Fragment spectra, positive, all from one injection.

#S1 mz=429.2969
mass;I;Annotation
57.070;8;C4H9+
69.070;21;C5H9+
81.070;9;C6H9+
83.085;8;C6H11+
87.044;5;C4H7O2+
95.085;19;C7H11+
97.101;8;C7H13+
109.101;9;C8H13+
121.101;8;C9H13+
123.117;6;C9H15+
133.101;6;C10H13+
149.132;6;C11H17+
190.019;6;
301.141;9;C16H22NaO4+
302.143;7;
388.725;6;
411.330;6;
429.299;999;C25H42NaO4+ precursor
What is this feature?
Best ion formula, uncertain: C25H42NaO4+. This ion alone may not settle the call. Estimated probability 0.88. RT = 324 s

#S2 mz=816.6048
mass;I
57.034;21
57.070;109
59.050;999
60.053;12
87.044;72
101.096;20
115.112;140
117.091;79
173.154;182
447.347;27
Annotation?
Low-mass fragments fit 173.154 C10H21O2+, 117.091 C6H13O2+, 115.112 C7H15O+, 87.044 C4H7O2+, 59.050 C3H7O+, 57.070 C4H9+. RT = 344 s

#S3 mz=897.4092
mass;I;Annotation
59.050;80;C3H7O+
71.050;88;C4H7O+
72.028;51;
109.028;380;C6H5O2+
127.039;150;C6H7O3+
146.895;55;
197.081;999;C10H13O4+
219.063;419;C10H12NaO4+
277.744;63;
862.868;76;
Which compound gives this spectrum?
Best ion formula, uncertain: C42H66NaO19+. Estimated probability 0.51. RT = 344 s

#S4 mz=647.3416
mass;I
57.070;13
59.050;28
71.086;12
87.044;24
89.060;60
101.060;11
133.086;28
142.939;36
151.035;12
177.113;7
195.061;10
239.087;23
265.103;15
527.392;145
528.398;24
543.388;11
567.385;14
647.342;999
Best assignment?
Low-mass fragments fit 133.086 C6H13O3+, 101.060 C5H9O2+, 89.060 C4H9O2+, 87.044 C4H7O2+, 71.086 C5H11+, 59.050 C3H7O+, 57.070 C4H9+. Commonly read as 133.086 (polyethylene glycol unit), 89.060 (polyethylene glycol unit), though other structures fit. RT = 320 s

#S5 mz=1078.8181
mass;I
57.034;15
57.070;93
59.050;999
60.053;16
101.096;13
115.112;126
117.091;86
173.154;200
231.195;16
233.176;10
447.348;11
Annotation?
Low-mass fragments fit 173.154 C10H21O2+, 117.091 C6H13O2+, 59.050 C3H7O+, 57.070 C4H9+. RT = 369 s

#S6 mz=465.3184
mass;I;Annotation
57.070;39;C4H9+
69.070;13;
71.086;39;C5H11+
73.028;14;
81.070;24;
85.101;30;
86.060;47;
89.060;81;
95.086;13;
109.101;12;
133.086;35;
169.047;788;C6H10NaO4+
170.051;28;
239.149;14;
283.263;47;C18H35O2+
384.316;14;
425.303;39;
465.318;999;C25H46NaO6+ precursor
Best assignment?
Best ion formula, uncertain: C25H46NaO6+. Estimated probability 0.79. RT = 334 s

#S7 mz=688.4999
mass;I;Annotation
57.034;102;C3H5O+
57.070;65;C4H9+
59.050;756;C3H7O+
67.055;86;C5H7+
71.086;105;C5H11+
87.044;193;C4H7O2+
89.060;298;
97.101;412;C7H13+
115.076;94;C6H11O2+
117.091;190;C6H13O2+
125.096;451;C8H13O+
133.086;154;
171.101;98;C9H15O3+
189.112;421;C9H17O4+
227.128;999;C12H19O4+
397.221;372;
415.234;225;C21H35O8+
483.367;315;C28H51O6+
What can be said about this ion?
Best ion formula, uncertain: C37H70NO10+. RT = 357 s

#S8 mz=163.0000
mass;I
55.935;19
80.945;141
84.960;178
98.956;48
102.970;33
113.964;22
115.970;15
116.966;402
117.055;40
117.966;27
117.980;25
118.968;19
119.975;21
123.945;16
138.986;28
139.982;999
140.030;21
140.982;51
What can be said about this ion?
Likely inorganic or metal-containing ion. Estimated probability 0.80. RT = 567 s

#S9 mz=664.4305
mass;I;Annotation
57.070;221;C4H9+
59.050;169;C3H7O+
71.086;214;C5H11+
73.065;56;C4H9O+
83.086;54;C6H11+
85.101;163;C6H13+
87.044;87;C4H7O2+
89.060;999;C4H9O2+
97.101;70;C7H13+
117.091;84;C6H13O2+
133.086;489;C6H13O3+
177.112;172;C8H17O4+
215.128;259;C11H19O4+
216.132;53;
283.165;64;
285.279;69;C18H37O2+
567.449;159;C30H63O9+ loss of H3NO3S
584.477;87;
Which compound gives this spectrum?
C30H66NO12S+; most likely C30H62O12S as [M+NH4]+. No structure assigned. Estimated probability 0.81. RT = 323 s.
Chance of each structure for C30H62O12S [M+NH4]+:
  0.44 CCCCCCCCCCCCCCOCCOCCOCCOCCOCCOCCOCCOCCOS(=O)(=O)O
  0.56 not listed

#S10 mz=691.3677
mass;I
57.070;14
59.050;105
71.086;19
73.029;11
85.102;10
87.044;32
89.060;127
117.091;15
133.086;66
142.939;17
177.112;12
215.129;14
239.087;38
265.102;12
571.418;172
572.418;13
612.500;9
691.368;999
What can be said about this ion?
Low-mass fragments fit 133.086 C6H13O3+, 89.060 C4H9O2+, 87.044 C4H7O2+, 85.102 C6H13+, 73.029 C3H5O2+, 71.086 C5H11+, 59.050 C3H7O+, 57.070 C4H9+. Commonly read as 133.086 (polyethylene glycol unit), 89.060 (polyethylene glycol unit), though other structures fit. RT = 322 s

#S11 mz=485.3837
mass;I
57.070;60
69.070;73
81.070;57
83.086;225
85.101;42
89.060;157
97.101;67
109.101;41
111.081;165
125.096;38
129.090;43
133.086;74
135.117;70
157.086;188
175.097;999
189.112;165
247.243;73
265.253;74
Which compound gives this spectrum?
Tentative formulas, best first: C28H53O6+ (score 0.84, explains 94%). If right, neutral C28H52O6, [M+H]+. Assuming C28H53O6+: main product ions: 265.253 C18H33O+, 247.243 C18H31+, 189.112 C9H17O4+, 175.097 C8H15O4+, 157.086 C8H13O3+, 135.117 C10H15+, 129.090 C7H13O2+, 111.081 C7H11O+, 109.101 C8H13+, 97.101 C7H13+, 85.101 C6H13+, 83.086 C6H11+, 81.070 C6H9+, 69.070 C5H9+, 57.070 C4H9+. RT = 355 s

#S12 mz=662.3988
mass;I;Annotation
59.050;169;C3H7O+
89.060;39;
133.086;35;
150.053;89;C6H9NNaO2+
168.099;37;C7H15NNaO2+
222.110;275;C10H17NNaO3+
223.115;35;
277.152;39;C13H22N2NaO3+
336.178;142;C16H27NNaO5+
364.173;32;
377.204;188;C18H30N2NaO5+
449.266;54;C24H37N2O6+
463.242;110;
476.277;171;C25H38N3O6+
548.332;48;
590.344;104;
591.339;32;
662.399;999;C33H57N3NaO9+ precursor
Which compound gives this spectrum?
[M+Na]+ of C33H57N3O9; a weak lead is Enniatin B, CC(C)C1OC(=O)C(C(C)C)N(C)C(=O)C(C(C)C)OC(=O)C(C(C)C)N(C)C(=O)C(C(C)C)OC(=O)C(C(C)C)N(C)C1=O or something close to it. Class: Peptidomimetics. Estimated probability 0.58. RT = 348 s.
Chance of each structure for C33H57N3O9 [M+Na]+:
  0.17 Enniatin B, CC(C)C1OC(=O)C(C(C)C)N(C)C(=O)C(C(C)C)OC(=O)C(C(C)C)N(C)C(=O)C(C(C)C)OC(=O)C(C(C)C)N(C)C1=O
  0.05 Cordycecin A, CC(C)CC1NC(=O)C(C(C)C)OC(=O)C(CC(C)C)NC(=O)C(C(C)C)OC(=O)C(CC(C)C)NC(=O)C(C(C)C)OC1=O
  0.04 CCC(C)C1C(=O)OC(C(C)C)C(=O)N(C)C(CC)C(=O)OC(C(C)C)C(=O)N(C)C(C(C)C)C(=O)OC(C(C)C)C(=O)N1C (in silico)
  0.04 CCC(C)C1OC(=O)C(C(C)C)NC(=O)C(C(C)C)OC(=O)C(C(C)C)N(C)C(=O)C(C(C)C)OC(=O)C(C(C)C)N(C)C1=O
  0.03 CCC1C(=O)OC(C(C)C)C(=O)N(C)C(C(C)C)C(=O)OC(C(C)C)C(=O)N(C)C(CC(C)C)C(=O)OC(C(C)C)C(=O)N1C (in silico)
  0.67 not listed

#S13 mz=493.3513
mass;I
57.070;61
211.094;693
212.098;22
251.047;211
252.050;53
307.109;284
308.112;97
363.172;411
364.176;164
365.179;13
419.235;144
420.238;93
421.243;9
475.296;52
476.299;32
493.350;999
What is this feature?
Best ion formula, uncertain: C27H50NaO6+. This scan alone may not settle the call. RT = 325 s

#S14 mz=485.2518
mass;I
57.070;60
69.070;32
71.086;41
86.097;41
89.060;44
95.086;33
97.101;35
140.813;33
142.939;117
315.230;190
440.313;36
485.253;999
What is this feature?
Low-mass fragments fit 97.101 C7H13+, 95.086 C7H11+, 89.060 C4H9O2+, 86.097 C5H12N+, 71.086 C5H11+, 69.070 C5H9+, 57.070 C4H9+. Commonly read as 89.060 (polyethylene glycol unit), 86.097 (leucine or isoleucine immonium), though other structures fit. RT = 339 s

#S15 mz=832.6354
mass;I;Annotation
57.070;294;C4H9+
59.050;139;C3H7O+
71.086;212;C5H11+
73.065;128;C4H9O+
83.086;45;C6H11+
85.101;223;C6H13+
87.044;131;C4H7O2+
89.060;999;C4H9O2+
97.102;50;C7H13+
113.133;26;
117.091;64;C6H13O2+
131.070;37;
133.086;541;C6H13O3+
175.097;29;
177.112;194;C8H17O4+
446.719;28;
447.348;46;C28H47O4+
730.827;38;
What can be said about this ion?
[M+NH4]+ of C42H86O14; a weak lead is CCCCCCCCCCCCCCCCOCCOCCOCCOCCOCCOCCOCCOCCOCCOCCOCCOCCOCCO or something close to it. Estimated probability 0.55. RT = 346 s.
Chance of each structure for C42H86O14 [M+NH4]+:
  0.55 CCCCCCCCCCCCCCCCOCCOCCOCCOCCOCCOCCOCCOCCOCCOCCOCCOCCOCCO
  0.45 not listed

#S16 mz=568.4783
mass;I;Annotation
57.070;256;C4H9+
59.050;186;C3H7O+
69.071;40;C5H9+
71.086;259;C5H11+
73.029;68;C3H5O2+
73.065;105;C4H9O+
85.101;153;C6H13+
87.044;56;C4H7O2+
89.060;999;
97.101;48;C7H13+
117.091;45;C6H13O2+
133.086;506;
135.101;38;
177.112;179;
221.138;51;
312.138;45;
327.198;37;
554.828;38;
What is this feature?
[M+NH4]+ of C30H62O8; a weak lead is CCCCCCCCCCCCCCCCOCCOCCOCCOCCOCCOCCOCCO or something close to it. Estimated probability 0.65. RT = 352 s.
Chance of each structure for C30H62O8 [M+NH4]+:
  0.65 CCCCCCCCCCCCCCCCOCCOCCOCCOCCOCCOCCOCCO
  0.35 not listed

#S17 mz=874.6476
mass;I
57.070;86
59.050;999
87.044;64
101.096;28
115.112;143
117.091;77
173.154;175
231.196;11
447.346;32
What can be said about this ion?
Low-mass fragments fit 173.154 C10H21O2+, 117.091 C6H13O2+, 115.112 C7H15O+, 87.044 C4H7O2+, 59.050 C3H7O+, 57.070 C4H9+. RT = 351 s

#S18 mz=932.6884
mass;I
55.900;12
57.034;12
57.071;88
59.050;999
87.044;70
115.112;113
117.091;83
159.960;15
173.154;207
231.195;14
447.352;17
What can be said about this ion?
Low-mass fragments fit 173.154 C10H21O2+, 117.091 C6H13O2+, 115.112 C7H15O+, 87.044 C4H7O2+, 59.050 C3H7O+, 57.071 C4H9+. RT = 359 s

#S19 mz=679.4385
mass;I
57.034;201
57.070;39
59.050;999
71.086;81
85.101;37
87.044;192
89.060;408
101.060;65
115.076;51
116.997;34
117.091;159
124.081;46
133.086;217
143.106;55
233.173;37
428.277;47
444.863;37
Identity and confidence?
Low-mass fragments fit 133.086 C6H13O3+, 117.091 C6H13O2+, 115.076 C6H11O2+, 89.060 C4H9O2+, 87.044 C4H7O2+, 71.086 C5H11+, 59.050 C3H7O+, 57.034 C3H5O+. Commonly read as 133.086 (polyethylene glycol unit), 89.060 (polyethylene glycol unit), though other structures fit. Tentative formulas, best first: C38H63O10+ (score 0.11, explains 86%). RT = 353 s

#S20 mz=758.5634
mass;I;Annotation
57.034;60;C3H5O+
57.071;103;C4H9+
59.050;999;C3H7O+
74.883;17;
87.044;191;C4H7O2+
89.060;83;C4H9O2+
99.081;24;
101.097;32;
115.076;24;
115.112;162;C7H15O+
117.092;75;C6H13O2+
133.086;34;
173.133;26;
173.154;186;C10H21O2+
368.980;19;
447.348;36;
535.191;17;
613.491;20;
Identity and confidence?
Best ion formula, uncertain: C38H80NO13+. This spectrum alone may not be enough to confirm it. Estimated probability 0.55. RT = 337 s.
Chance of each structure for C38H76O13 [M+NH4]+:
  0.17 CCCCCCCCCCCCCCCC(=O)OCCOCCOCCOCCOCCOCCOCCOCCOCCOCCOCCO
  0.83 not listed

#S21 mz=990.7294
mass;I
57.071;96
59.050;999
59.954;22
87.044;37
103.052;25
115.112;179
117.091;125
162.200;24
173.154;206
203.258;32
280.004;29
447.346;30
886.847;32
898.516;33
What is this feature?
Low-mass fragments fit 173.154 C10H21O2+, 117.091 C6H13O2+, 115.112 C7H15O+, 59.050 C3H7O+, 57.071 C4H9+. RT = 365 s

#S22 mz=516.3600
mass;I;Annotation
52.976;37;
57.070;224;C4H9+
69.880;37;
71.086;223;C5H11+
85.101;65;C6H13+
89.060;999;C4H9O2+
124.983;36;
133.086;351;C6H13O3+
195.122;315;C8H19O5+
334.233;51;
419.375;546;C24H51O5+ loss of H3NO3S
420.380;57;
490.414;44;
Identity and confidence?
[M+NH4]+ of C24H50O8S; a weak lead is CCCCCCCCCCCCCCCCOCCOCCOCCOCCOS(=O)(=O)O or something close to it. Class: Organic sulfuric acids and derivatives. Estimated probability 0.56. RT = 380 s.
Chance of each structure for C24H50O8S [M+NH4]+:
  0.56 CCCCCCCCCCCCCCCCOCCOCCOCCOCCOS(=O)(=O)O
  0.44 not listed

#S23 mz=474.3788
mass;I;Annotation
57.070;59;C4H9+
69.070;109;C5H9+
71.086;51;C5H11+
89.060;100;
97.065;51;C6H9O+
115.076;45;C6H11O2+
125.060;76;C7H9O2+
129.055;61;C6H9O3+
143.070;784;C7H11O3+
147.065;91;C6H11O4+
161.081;999;C7H13O4+
251.047;66;
265.253;44;C18H33O+
306.125;52;
307.109;60;
362.188;95;
363.171;85;
447.348;47;
Best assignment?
Best ion formula, uncertain: C26H52NO6+. Estimated probability 0.59. RT = 341 s

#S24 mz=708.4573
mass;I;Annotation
57.070;248;C4H9+
59.050;176;C3H7O+
69.070;52;C5H9+
71.086;258;C5H11+
73.065;86;C4H9O+
83.086;46;C6H11+
85.101;181;C6H13+
87.044;112;C4H7O2+
89.060;999;C4H9O2+
97.101;55;C7H13+
117.091;132;C6H13O2+
133.086;590;C6H13O3+
177.112;199;C8H17O4+
215.128;97;C11H19O4+
285.279;69;C18H37O2+
447.348;49;
611.472;114;C32H67O10+ loss of H3NO3S
628.497;86;
Best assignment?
[M+NH4]+ of C32H66O13S; a weak lead is CCCCCCCCCCCCCCOCCOCCOCCOCCOCCOCCOCCOCCOCCOS(=O)(=O)O or something close to it. Estimated probability 0.52. RT = 323 s.
Chance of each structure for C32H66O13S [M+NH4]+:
  0.52 CCCCCCCCCCCCCCOCCOCCOCCOCCOCCOCCOCCOCCOCCOS(=O)(=O)O
  0.48 not listed

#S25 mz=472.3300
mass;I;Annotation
57.070;207;C4H9+
71.086;222;C5H11+
85.102;75;C6H13+
89.060;999;C4H9O2+
118.994;35;
133.086;350;C6H13O3+
137.817;35;
151.097;736;C6H15O4+
298.308;40;
375.347;515;C22H47O4+ loss of H3NO3S
Which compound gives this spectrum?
[M+NH4]+ of C22H46O7S; a weak lead is 2-[2-(2-hexadecoxyethoxy)ethoxy]ethyl hydrogen sulfate, CCCCCCCCCCCCCCCCOCCOCCOCCOS(=O)(=O)O or something close to it. Estimated probability 0.63. RT = 374 s.
Chance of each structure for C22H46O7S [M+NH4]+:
  0.63 2-[2-(2-hexadecoxyethoxy)ethoxy]ethyl hydrogen sulfate, CCCCCCCCCCCCCCCCOCCOCCOCCOS(=O)(=O)O
  0.37 not listed

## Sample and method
Source given for the study: environmental samples
Instrument: Q Exactive
Preparation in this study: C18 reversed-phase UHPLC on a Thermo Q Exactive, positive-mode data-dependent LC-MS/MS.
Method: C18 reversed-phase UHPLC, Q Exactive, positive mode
Project: EMP 500 Metabolomics
